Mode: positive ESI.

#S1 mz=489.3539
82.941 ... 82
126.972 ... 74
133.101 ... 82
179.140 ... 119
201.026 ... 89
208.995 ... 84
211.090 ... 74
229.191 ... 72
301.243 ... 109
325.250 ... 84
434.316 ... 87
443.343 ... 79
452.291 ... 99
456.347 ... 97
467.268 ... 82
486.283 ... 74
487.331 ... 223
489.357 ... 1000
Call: Ion formula probably C30H49O5+. This scan alone may not settle the call. Elutes at 5.1 min.

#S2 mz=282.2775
95.088 ... 46
97.101 ... 141 [C7H13+]
100.074 ... 70
109.100 ... 65 [C8H13+]
111.080 ... 47 [C7H11O+]
111.116 ... 98 [C8H15+]
114.091 ... 77 [C6H12NO+]
121.097 ... 51
125.130 ... 64
127.148 ... 47 [C9H19+]
128.102 ... 97
133.100 ... 57 [C10H13+]
135.116 ... 55 [C10H15+]
198.185 ... 50 [C12H24NO+ loss of C6H12]
247.240 ... 197 [C18H31+ loss of H2O + NH3]
248.242 ... 64
265.255 ... 171 [C18H33O+ loss of NH3]
282.278 ... 1000 [C18H36NO+ (precursor)]
Call: Probably FA 18:1 amide, C18H35NO, as [M+H]+. (p = 0.76). Elutes at 5.3 min.

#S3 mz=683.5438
175.001 ... 85
176.033 ... 72
306.927 ... 80
349.209 ... 70
350.210 ... 83
353.267 ... 1000
354.217 ... 96
354.272 ... 455
354.910 ... 70
425.398 ... 62 [C27H53O3+]
443.287 ... 65
558.004 ... 101
623.144 ... 65
634.378 ... 90
645.237 ... 67
663.459 ... 65
680.429 ... 72
680.483 ... 85
Call: Composition C38H76NaO8+; not identified further. This scan alone may not settle the call. (p = 0.91). Elutes at 5.2 min.

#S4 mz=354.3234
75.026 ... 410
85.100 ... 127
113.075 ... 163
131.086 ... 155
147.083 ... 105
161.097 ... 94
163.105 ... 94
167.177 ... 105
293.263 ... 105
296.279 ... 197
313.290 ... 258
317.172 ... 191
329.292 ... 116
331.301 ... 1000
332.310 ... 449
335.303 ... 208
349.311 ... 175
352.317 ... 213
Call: Low-mass fragments fit 85.100 C6H13+. Elutes at 5.1 min.

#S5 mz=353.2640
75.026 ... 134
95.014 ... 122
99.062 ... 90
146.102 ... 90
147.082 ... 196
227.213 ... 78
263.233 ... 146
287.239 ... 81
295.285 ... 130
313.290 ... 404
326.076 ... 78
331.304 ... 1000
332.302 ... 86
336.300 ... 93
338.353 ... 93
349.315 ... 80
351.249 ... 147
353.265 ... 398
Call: Composition C19H38NaO4+; not identified further. This ion alone may not settle the call. Much of the strong signal is not assigned to this ion. Elutes at 5.2 min.

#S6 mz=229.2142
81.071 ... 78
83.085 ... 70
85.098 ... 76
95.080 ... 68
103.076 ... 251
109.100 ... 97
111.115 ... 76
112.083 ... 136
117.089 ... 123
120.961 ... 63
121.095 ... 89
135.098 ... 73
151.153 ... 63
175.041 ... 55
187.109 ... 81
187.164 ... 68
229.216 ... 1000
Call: Composition C14H29O2+; not identified further. This scan alone may not settle the call. Elutes at 5.1 min.

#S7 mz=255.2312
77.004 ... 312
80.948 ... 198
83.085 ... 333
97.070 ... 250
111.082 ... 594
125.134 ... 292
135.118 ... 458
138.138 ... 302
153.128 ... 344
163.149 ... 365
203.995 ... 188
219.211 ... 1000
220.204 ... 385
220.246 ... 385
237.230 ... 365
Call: C16H31O2+; most likely C16H30O2 as [M+H]+. No structure assigned. Elutes at 5.2 min.

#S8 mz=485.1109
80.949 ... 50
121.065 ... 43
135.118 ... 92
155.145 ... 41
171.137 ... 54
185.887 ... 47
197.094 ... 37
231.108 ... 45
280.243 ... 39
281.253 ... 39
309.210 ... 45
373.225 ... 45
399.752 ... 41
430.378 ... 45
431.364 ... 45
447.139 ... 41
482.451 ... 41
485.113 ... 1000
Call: Ion formula probably C23H21F3N2NaO3S+. This ion alone may not settle the call. Elutes at 5.1 min.

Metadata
Source: Homo sapiens
Instrument: maXis
Preparation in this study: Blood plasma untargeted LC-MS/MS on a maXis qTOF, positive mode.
This injection: method: LC-MS/MS positive mode maXis; time: 030 min after dosing; treatment: probe drugs (omeprazole, dextromethorphan, caffeine, midazolam); material: blood plasma; clinical group: after antibiotics
Project: INN - Drug Metabolism Blood
